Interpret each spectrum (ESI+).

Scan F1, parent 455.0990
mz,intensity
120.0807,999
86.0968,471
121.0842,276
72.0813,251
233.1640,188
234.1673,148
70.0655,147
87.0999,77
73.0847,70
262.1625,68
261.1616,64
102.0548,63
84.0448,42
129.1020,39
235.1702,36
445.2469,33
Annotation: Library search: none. No formula scored well. Low-mass fragments fit 102.0548 C4H8NO2+, 86.0968 C5H12N+, 72.0813 C4H10N+, 70.0655 C4H8N+. Retention 172 s.

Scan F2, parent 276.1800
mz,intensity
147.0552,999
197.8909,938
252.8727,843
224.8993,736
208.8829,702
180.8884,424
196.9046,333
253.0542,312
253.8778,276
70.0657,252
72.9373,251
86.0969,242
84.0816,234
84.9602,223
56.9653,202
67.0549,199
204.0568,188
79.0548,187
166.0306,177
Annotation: The ion is C13H26NO5+. This scan alone may not settle the call. Retention 173 s.

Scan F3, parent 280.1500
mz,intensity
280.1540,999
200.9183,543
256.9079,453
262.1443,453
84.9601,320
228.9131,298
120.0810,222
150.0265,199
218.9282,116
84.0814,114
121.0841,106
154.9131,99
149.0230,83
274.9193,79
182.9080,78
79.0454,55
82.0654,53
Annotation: Likely inorganic or metal-containing ion. This scan alone may not settle the call. Estimated probability 0.78. Retention 174 s.

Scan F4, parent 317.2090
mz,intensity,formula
84.0811,999,C5H10N+
317.2079,331,C15H29N2O5+ (precursor)
254.1741,81,C14H24NO3+ loss of CH5NO2
293.8598,80,
114.0552,72,C5H8NO2+
91.0543,68,C7H7+
128.0703,68,C6H10NO2+
84.9600,65,
70.0657,64,C4H8N+
130.0863,50,C6H12NO2+
83.0857,45,C6H11+
266.8729,45,
108.0807,45,C7H10N+
122.8578,42,
95.0856,40,
106.9355,39,
69.0705,39,
127.8893,38,
Annotation: Best ion formula, uncertain: C15H29N2O5+. Estimated probability 0.83. Retention 175 s.
Ranked candidates for C15H28N2O5 [M+H]+: 9-[[(5S)-5-amino-5-carboxypentyl]amino]-9-oxononanoic acid, NC(CCCCNC(=O)CCCCCCCC(=O)O)C(=O)O, p=0.34; 9-[[(1S)-5-amino-1-carboxypentyl]amino]-9-oxononanoic acid, NCCCCC(NC(=O)CCCCCCCC(=O)O)C(=O)O (in silico), p=0.08; none of these, p=0.58

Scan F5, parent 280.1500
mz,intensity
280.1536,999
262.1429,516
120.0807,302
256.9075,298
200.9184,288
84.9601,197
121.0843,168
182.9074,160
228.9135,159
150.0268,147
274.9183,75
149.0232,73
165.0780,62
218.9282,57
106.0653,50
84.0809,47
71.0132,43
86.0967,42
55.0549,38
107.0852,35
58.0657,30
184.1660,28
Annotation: Likely inorganic or metal-containing ion. This scan alone may not settle the call. Estimated probability 0.78. Retention 175 s.

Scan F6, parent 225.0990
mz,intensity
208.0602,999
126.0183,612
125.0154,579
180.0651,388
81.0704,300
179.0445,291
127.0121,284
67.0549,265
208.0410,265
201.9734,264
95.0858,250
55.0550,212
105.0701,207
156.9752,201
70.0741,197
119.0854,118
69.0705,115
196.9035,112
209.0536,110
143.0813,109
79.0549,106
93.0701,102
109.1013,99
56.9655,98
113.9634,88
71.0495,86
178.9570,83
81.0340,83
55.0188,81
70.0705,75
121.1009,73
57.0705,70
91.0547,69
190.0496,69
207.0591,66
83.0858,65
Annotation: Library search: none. No formula scored well. Low-mass fragments fit 109.1013 C8H13+, 105.0701 C8H9+, 95.0858 C7H11+, 93.0701 C7H9+, 91.0547 C7H7+, 83.0858 C6H11+, 81.0704 C6H9+, 79.0549 C6H7+, 69.0705 C5H9+, 67.0549 C5H7+, 57.0705 C4H9+, 55.0550 C4H7+, 55.0188 C3H3O+. Retention 176 s.

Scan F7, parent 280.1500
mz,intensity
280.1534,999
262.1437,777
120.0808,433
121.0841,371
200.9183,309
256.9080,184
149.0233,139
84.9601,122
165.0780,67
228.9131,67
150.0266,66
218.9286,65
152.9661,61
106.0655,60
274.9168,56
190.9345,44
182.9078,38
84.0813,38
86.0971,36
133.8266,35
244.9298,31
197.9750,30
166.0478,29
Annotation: Likely inorganic or metal-containing ion. This scan alone may not settle the call. Estimated probability 0.78. Retention 177 s.

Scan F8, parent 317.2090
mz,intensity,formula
84.0810,999,C5H10N+
70.0657,550,C4H8N+
91.0547,259,C7H7+
317.2082,247,C15H29N2O5+ (precursor)
293.8617,207,
95.0858,141,C7H11+
158.0960,133,C11H12N+
135.0913,129,C8H11N2+
84.9603,115,
82.0653,111,C5H8N+
69.0705,106,C5H9+
188.1263,104,
Annotation: Best ion formula, uncertain: C15H29N2O5+. This scan alone may not settle the call. Estimated probability 0.79. Retention 177 s.
Ranked candidates for C15H28N2O5 [M+H]+: 9-[[(5S)-5-amino-5-carboxypentyl]amino]-9-oxononanoic acid, NC(CCCCNC(=O)CCCCCCCC(=O)O)C(=O)O, p=0.25; 9-[[(1S)-5-amino-1-carboxypentyl]amino]-9-oxononanoic acid, NCCCCC(NC(=O)CCCCCCCC(=O)O)C(=O)O (in silico), p=0.06; none of these, p=0.69

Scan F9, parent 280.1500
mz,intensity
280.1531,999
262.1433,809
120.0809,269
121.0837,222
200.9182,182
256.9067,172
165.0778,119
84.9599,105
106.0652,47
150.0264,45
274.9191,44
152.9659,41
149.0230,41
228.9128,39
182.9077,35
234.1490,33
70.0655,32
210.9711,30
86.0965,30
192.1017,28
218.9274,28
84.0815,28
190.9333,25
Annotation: Likely inorganic or metal-containing ion. This scan alone may not settle the call. Estimated probability 0.78. Retention 178 s.

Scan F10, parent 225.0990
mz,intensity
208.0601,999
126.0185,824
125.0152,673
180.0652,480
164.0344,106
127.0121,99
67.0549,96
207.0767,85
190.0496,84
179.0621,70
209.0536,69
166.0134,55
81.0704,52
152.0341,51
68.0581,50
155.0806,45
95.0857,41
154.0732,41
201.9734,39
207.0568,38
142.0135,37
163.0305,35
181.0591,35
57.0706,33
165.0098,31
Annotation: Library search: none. No formula scored well. Low-mass fragments fit 81.0704 C6H9+, 67.0549 C5H7+. Retention 178 s.

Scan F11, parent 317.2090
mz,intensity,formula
84.0811,999,C5H10N+
91.0545,686,C7H7+
70.0657,547,C4H8N+
317.2070,493,C15H29N2O5+ (precursor)
281.8588,282,
158.0969,253,C11H12N+
293.8603,222,
135.0911,210,C8H11N2+
114.0552,174,C5H8NO2+
84.0446,167,C4H6NO+
84.9599,158,
134.9995,147,
59.0499,136,C3H7O+
266.8751,135,
110.0714,129,
56.0501,114,C3H6N+
Annotation: Best ion formula, uncertain: C15H29N2O5+. This scan alone may not settle the call. Estimated probability 0.79. Retention 179 s.
Ranked candidates for C15H28N2O5 [M+H]+: 9-[[(5S)-5-amino-5-carboxypentyl]amino]-9-oxononanoic acid, NC(CCCCNC(=O)CCCCCCCC(=O)O)C(=O)O, p=0.25; 9-[[(1S)-5-amino-1-carboxypentyl]amino]-9-oxononanoic acid, NCCCCC(NC(=O)CCCCCCCC(=O)O)C(=O)O (in silico), p=0.06; none of these, p=0.69

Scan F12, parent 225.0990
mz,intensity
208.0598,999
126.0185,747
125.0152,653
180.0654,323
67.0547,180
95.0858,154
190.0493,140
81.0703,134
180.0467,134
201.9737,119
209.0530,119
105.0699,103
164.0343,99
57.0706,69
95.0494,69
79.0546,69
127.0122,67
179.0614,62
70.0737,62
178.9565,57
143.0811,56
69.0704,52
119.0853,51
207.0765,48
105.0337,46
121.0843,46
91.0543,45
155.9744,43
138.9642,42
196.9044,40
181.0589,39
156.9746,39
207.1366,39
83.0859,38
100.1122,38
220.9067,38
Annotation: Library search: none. No formula scored well. Low-mass fragments fit 105.0699 C8H9+, 95.0858 C7H11+, 81.0703 C6H9+, 79.0546 C6H7+, 69.0704 C5H9+, 67.0547 C5H7+, 57.0706 C4H9+. Retention 180 s.

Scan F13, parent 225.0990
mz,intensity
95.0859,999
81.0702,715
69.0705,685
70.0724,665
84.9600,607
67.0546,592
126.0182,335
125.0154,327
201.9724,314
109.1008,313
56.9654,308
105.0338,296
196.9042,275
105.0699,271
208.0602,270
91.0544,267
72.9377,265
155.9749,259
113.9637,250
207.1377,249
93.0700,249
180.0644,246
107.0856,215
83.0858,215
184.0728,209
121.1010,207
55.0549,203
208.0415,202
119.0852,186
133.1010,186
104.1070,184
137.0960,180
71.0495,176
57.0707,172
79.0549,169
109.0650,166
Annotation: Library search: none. No formula scored well. Low-mass fragments fit 104.1070 C5H14NO+, 95.0859 C7H11+, 93.0700 C7H9+, 91.0544 C7H7+, 83.0858 C6H11+, 81.0702 C6H9+, 79.0549 C6H7+, 69.0705 C5H9+, 67.0546 C5H7+, 57.0707 C4H9+, 55.0549 C4H7+. Retention 185 s.

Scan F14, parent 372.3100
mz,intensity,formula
120.0807,999,C8H10N+
70.0657,992,C4H8N+
72.0814,623,C4H10N+
140.0683,503,
86.0968,420,C5H12N+
315.1476,407,
346.1548,265,
84.0447,153,C4H6NO+
116.0708,152,C5H10NO2+
239.1582,150,
344.0087,128,
291.1899,118,
236.0995,116,
91.0546,105,C7H7+
55.0551,99,C4H7+
104.1071,95,C5H14NO+
103.0392,94,C4H7O3+
366.8268,92,
175.1182,90,
71.0689,86,
84.0813,83,C5H10N+
129.1027,74,
83.0497,72,C5H7O+
96.0585,69,
158.0918,65,
246.2531,63,
289.0311,63,
233.1909,59,
Annotation: Best ion formula, uncertain: C21H42NO4+. This scan alone may not settle the call. Estimated probability 0.72. Retention 187 s.

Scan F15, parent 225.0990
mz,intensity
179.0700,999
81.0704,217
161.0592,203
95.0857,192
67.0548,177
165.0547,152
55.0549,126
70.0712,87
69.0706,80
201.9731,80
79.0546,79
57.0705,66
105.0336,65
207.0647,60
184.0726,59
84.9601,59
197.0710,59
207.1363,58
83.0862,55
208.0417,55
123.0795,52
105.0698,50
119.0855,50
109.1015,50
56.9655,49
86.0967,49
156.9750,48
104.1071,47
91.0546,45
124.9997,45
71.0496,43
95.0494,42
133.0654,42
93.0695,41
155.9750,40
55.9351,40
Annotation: Probably not a sample metabolite as such: calcium adduct ion, CaC5H19N3O4+. Estimated probability 0.58. Retention 188 s.

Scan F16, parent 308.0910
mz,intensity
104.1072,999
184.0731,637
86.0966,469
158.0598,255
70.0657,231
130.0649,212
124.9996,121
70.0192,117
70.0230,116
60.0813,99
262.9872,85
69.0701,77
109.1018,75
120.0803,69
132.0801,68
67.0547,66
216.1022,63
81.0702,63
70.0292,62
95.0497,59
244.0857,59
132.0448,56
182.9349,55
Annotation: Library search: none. Ranked ion formulas (unconfirmed): C18H14NO4+ (83% of fragment height); C10H18N3O6S+ (84% of fragment height). If C18H14NO4+: peaks explained: 158.0598 C10H8NO+, 132.0448 C8H6NO+, 130.0649 C9H8N+, 95.0497 C6H7O+, 70.0292 C3H4NO+, 67.0547 C5H7+. Retention 189 s.

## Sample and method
Organism or sample type: Papio
Mass spectrometer: Q Exactive
Preparation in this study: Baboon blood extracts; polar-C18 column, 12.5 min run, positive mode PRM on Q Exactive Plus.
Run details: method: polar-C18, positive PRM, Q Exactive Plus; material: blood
Study: Massive UTEP BB Pos PRM 04192019
